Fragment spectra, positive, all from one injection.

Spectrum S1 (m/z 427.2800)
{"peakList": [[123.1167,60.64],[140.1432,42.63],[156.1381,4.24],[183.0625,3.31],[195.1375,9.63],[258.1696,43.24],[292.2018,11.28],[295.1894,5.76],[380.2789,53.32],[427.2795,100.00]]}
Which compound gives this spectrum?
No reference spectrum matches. Candidate ion formulas, none certain: C22H39N2O6+ 0.21. Low-mass fragments fit 140.1432 C9H18N+. Retention 434 s.

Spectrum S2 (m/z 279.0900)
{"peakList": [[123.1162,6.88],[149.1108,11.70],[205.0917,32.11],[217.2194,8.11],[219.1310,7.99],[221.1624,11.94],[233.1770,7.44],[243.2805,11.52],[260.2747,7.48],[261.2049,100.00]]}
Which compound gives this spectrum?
Ion formula probably C18H16OP+. A better scan would help confirm this. Retention 439 s.

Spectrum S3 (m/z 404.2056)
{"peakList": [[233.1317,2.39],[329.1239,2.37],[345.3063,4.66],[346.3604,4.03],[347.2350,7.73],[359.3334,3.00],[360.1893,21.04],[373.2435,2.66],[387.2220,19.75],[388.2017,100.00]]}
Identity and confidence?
Ion formula C22H30NO6+; adduct and structure open. A better scan would help confirm this. Some main peaks are unassigned, so the spectrum may be mixed. Retention 443 s.

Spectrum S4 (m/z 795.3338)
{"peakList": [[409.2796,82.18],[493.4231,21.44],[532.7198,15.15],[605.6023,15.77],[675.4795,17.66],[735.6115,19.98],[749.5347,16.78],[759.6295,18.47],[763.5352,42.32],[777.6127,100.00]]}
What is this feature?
Ion formula probably C44H52NaO12+. This ion alone may not settle the call. Some main peaks are unassigned, so the spectrum may be mixed. Retention 452 s.

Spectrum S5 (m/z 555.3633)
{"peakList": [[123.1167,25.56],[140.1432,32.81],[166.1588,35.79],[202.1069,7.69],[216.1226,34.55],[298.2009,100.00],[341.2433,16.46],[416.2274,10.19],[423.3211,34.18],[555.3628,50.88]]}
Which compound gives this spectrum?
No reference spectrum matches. Candidate ion formulas, none certain: C29H51N2O8+ 0.08. Losses from the precursor: C5H8O4 to 423.3211. Low-mass fragments fit 140.1432 C9H18N+. Retention 453 s.

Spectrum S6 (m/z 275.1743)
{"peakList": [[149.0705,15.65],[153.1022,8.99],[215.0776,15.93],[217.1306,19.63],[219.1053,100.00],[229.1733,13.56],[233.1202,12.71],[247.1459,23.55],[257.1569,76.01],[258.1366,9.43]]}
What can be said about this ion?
Ion formula probably C16H23N2O2+. This ion alone may not settle the call. Retention 472 s.

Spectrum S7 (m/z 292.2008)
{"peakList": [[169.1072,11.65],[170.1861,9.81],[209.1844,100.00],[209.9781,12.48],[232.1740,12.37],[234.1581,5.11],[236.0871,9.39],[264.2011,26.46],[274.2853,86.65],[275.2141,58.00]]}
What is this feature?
Ion formula C16H26N3O2+; adduct and structure open. A better scan would help confirm this. Retention 474 s.

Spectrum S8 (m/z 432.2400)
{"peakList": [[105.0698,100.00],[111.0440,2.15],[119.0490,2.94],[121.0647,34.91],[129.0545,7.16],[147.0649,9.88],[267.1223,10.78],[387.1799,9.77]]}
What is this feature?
Ion formula probably C24H34NO6+. A better scan would help confirm this. (p = 0.60). Retention 477 s.

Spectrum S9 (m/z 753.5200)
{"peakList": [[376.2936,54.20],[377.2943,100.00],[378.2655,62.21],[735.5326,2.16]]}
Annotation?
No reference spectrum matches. Candidate ion formulas, none certain: C46H74O6P+ 0.11. Retention 488 s.

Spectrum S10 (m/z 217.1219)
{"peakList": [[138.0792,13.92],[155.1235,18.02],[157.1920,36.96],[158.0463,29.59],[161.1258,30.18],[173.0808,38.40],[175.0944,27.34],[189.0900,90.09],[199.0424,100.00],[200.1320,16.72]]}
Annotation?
Ion formula C14H17O2+; adduct and structure open. A better scan would help confirm this. Some main peaks are unassigned, so the spectrum may be mixed. Retention 505 s.

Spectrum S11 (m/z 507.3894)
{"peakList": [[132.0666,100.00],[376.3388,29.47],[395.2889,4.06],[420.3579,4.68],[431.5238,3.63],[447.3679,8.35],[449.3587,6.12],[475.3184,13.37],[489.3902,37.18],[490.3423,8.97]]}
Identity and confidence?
Ion formula probably C28H51N4O4+. A better scan would help confirm this. (p = 0.77). Retention 509 s.

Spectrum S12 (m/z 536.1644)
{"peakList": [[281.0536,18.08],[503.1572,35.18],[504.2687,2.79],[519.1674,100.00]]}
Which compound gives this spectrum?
Reads as siloxane background ion. A better scan would help confirm this. (p = 0.93). Retention 521 s.

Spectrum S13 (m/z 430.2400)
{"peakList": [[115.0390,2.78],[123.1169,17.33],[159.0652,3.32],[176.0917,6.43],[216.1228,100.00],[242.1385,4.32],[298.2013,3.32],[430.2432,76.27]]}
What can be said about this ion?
Tentatively COC(=O)CCC(=O)OCCN1C(C)(C)CC(OC(=O)CCC(=O)OC)CC1(C)C (C21H35NO8, [M+H]+). Class: Carboxylic acids and derivatives. (p = 0.69). Retention 524 s.
Candidates for C21H35NO8 [M+H]+, with the chance of each: COC(=O)CCC(=O)OCCN1C(C)(C)CC(OC(=O)CCC(=O)OC)CC1(C)C: 0.69; CC1(C)CC(OC(=O)CCCC(=O)O)CC(C)(C)N1CCOC(=O)CCCC(=O)O (in silico): 0.03; not listed: 0.28

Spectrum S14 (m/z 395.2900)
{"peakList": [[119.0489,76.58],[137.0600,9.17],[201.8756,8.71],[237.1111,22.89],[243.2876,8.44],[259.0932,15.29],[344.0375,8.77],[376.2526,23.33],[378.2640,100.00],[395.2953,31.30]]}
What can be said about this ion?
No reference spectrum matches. Candidate ion formulas, none certain: C22H39N2O4+ 0.54. Losses from the precursor: NH3 to 378.2640. Retention 528 s.

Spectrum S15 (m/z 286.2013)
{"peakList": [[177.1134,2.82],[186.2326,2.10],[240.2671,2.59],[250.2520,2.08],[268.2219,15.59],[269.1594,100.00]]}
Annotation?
Ion formula probably C15H28NO4+. A better scan would help confirm this. Some main peaks are unassigned, so the spectrum may be mixed. Retention 566 s.

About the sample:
Organism or sample type: Homo sapiens
MS platform: LTQ Orbitrap Velos
Treatment: icMERS-CoV infection
Time: 24 h
Material: primary lung fibroblasts
Method: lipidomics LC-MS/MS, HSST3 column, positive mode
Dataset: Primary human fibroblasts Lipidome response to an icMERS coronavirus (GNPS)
